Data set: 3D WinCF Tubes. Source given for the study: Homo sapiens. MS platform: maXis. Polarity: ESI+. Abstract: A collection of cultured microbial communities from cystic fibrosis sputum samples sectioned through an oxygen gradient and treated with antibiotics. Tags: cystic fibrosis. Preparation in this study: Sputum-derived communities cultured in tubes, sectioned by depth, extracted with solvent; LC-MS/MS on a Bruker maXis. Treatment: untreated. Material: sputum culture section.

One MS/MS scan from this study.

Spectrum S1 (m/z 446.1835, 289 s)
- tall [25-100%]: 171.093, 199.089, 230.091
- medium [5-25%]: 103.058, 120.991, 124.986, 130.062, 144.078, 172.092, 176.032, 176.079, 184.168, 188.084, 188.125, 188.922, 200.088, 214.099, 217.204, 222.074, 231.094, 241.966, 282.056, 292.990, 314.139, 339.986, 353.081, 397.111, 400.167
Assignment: Composition C24H24N5O4+; not identified further.
